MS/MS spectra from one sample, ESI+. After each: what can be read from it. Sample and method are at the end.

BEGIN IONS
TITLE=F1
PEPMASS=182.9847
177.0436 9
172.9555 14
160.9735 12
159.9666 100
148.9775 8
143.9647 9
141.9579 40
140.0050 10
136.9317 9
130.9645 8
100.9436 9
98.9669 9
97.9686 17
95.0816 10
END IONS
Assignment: Likely inorganic or metal-containing ion. A better scan would help confirm this. Retention time: 60 s.

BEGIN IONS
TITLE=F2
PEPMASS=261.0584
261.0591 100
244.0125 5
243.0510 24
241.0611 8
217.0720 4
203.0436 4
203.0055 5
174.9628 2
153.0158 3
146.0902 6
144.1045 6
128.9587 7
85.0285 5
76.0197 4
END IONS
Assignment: Tentative composition C8H14NaO8+. A better scan would help confirm this. Retention time: 20 s.

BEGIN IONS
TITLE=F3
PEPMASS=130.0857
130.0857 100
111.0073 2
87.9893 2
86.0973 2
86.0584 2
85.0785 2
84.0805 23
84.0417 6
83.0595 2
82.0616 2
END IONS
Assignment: Ion C6H12NO2+, likely [M+H]+ of C6H11NO2; structure open. A better scan would help confirm this. Retention time: 18 s.
Chance of each structure for C6H11NO2 [M+H]+: 2-iminohexanoic acid, CCCCC(=N)C(=O)O, p=0.08; 2-imino-3-methylpentanoic acid, CCC(C)C(=N)C(=O)O, p=0.06; other, p=0.86
Peak formulas, by exact mass: 84.0805 = C5H10N+ (loss of CH2O2); 86.0584 = C4H8NO+ (loss of C2H4O); 86.0973 = C5H12N+ (loss of CO2); 130.0857 = C6H12NO2+ precursor

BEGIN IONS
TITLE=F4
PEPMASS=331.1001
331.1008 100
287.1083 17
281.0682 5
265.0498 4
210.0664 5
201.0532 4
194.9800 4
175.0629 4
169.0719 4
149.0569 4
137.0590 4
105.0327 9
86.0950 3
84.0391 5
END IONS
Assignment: Neutral losses: CO2 to 287.1083. Formula: undetermined. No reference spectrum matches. Retention time: 79 s.

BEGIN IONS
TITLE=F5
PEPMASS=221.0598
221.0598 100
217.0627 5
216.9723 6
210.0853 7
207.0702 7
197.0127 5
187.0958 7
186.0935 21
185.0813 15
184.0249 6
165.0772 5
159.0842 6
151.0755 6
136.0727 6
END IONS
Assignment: Composition C10H10ClN4+; not identified further. A better scan would help confirm this. Retention time: 77 s.

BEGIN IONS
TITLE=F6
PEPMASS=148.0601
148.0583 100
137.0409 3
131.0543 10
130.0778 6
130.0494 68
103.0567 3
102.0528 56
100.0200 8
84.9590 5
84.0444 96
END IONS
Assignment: Neutral losses: H2O to 130.0494, CH2O2 + H2O to 84.0444. Formula: undetermined. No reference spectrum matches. Retention time: 16 s.

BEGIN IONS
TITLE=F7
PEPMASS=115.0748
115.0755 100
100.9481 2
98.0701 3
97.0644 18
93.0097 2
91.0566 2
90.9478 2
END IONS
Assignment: Ion C6H11O2+, likely [M+H]+ of C6H10O2; structure open. A better scan would help confirm this. Retention time: 87 s.
Chance of each structure for C6H10O2 [M+H]+: Gamma-Caprolactone, CCC1CCC(=O)O1, p=0.25; other, p=0.75
Peak formulas, by exact mass: 97.0644 = C6H9O+ (loss of H2O); 115.0755 = C6H11O2+ precursor

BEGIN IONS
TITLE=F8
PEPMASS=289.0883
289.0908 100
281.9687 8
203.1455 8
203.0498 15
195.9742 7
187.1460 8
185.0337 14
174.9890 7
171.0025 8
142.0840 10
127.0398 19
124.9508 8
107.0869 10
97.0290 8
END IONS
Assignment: Tentative composition C10H18NaO8+. A better scan would help confirm this. Retention time: 37 s.

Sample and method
Species: Citrus medica
Instrument: maXis 4G
Preparation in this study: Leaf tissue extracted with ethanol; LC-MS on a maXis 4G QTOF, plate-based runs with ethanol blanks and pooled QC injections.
Material: leaf
Strain: Citron
Extract: ethanol
Title: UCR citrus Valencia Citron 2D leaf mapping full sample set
